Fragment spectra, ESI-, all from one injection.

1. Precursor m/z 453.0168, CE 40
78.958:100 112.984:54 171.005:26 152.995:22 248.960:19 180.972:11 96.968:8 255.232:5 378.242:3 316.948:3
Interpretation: Likely inorganic or metal-containing ion. Confidence 0.65. The spectrum may be mixed. tR 9.8 min.

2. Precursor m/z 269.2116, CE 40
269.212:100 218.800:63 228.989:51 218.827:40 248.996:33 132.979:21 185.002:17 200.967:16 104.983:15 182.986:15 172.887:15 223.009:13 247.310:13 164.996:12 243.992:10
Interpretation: Tentative composition C16H29O3-. The call may need more than this one scan. Some main peaks are unassigned, so the spectrum may be mixed. The spectrum may be mixed. tR 9.8 min.

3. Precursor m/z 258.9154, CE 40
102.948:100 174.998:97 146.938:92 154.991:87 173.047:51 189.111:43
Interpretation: Likely inorganic or metal-containing ion. Confidence 0.80. The spectrum may be mixed. tR 9.8 min.

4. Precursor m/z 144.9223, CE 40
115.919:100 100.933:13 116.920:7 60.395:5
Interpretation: Likely inorganic or metal-containing ion. A better scan would help confirm this. Confidence 0.77. tR 9.9 min.

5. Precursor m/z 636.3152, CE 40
152.995:100[C3H6O5P-] 78.958:73[O3P-] 560.298:62 267.232:45[C17H31O2-] 421.236:20 219.250:18 219.222:11 292.060:8[C17H10NO4-] 560.384:6 171.007:6 96.968:5[H2O4P-] 627.386:4 478.981:4 197.103:3
Interpretation: Tentatively the lipid PS 23:2;O2 (C29H52NO12P, [M-H]-). Confidence 0.63. tR 9.9 min.

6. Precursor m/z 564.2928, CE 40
218.240:100 152.995:94[C3H6O5P-] 78.958:52[O3P-] 267.233:36[C17H31O2-] 268.237:31 464.276:14[C22H43NO7P-] 496.272:12 381.202:12 480.968:11 523.938:11 454.068:9 141.958:9
Interpretation: Ion formula C26H47NO10P-; adduct and structure open. Confidence 0.96. The spectrum may be mixed. tR 9.9 min.

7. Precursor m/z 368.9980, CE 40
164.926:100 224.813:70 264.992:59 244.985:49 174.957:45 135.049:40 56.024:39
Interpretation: Likely inorganic or metal-containing ion. Confidence 0.65. The spectrum may be mixed. tR 9.7 min.

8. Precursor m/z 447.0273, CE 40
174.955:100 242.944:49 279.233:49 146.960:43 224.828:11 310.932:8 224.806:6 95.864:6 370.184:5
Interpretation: Likely inorganic or metal-containing ion. Confidence 0.80. The spectrum may be mixed. tR 9.8 min.

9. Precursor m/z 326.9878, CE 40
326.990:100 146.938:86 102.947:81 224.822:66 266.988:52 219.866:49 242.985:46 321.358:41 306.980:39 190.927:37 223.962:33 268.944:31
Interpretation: Likely inorganic or metal-containing ion. Confidence 0.65. The spectrum may be mixed. tR 9.8 min.

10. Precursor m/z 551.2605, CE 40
255.233:100[C16H31O2-] 483.275:65 152.995:36 78.958:21[O3P-] 69.100:10 438.968:10 490.660:10
Interpretation: Tentatively the lipid LPG 16:0 (C22H45O9P, [M-H+HCOONa]-). Another ion of the same compound would help confirm this. Confidence 0.54. tR 9.8 min.

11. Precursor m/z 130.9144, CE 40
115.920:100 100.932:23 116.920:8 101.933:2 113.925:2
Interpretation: Likely inorganic or metal-containing ion. Confidence 0.80. The spectrum may be mixed. tR 9.5 min.

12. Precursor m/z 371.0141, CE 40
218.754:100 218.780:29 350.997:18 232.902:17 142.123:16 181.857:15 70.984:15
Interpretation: Likely inorganic or metal-containing ion. Confidence 0.65. tR 9.8 min.

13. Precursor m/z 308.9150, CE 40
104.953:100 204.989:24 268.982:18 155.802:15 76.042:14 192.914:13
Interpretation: Likely inorganic or metal-containing ion. Confidence 0.65. The spectrum may be mixed. tR 9.8 min.

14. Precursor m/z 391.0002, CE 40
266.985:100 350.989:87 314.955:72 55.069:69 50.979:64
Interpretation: Likely inorganic or metal-containing ion. Confidence 0.65. tR 9.8 min.

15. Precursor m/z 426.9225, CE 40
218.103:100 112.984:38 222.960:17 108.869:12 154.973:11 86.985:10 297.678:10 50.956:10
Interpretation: Likely inorganic or metal-containing ion. Confidence 0.65. The spectrum may be mixed. tR 9.7 min.

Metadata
Species: Edwardsiella tarda
Instrument: Agilent 6470A
Preparation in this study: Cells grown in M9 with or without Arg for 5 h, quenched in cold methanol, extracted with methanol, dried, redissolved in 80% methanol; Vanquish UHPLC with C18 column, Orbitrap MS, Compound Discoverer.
This injection: strain: ATCC 15947; treatment: exogenous L-arginine; time: 5 h; medium: M9 minimal medium; material: Bacterial cells
Data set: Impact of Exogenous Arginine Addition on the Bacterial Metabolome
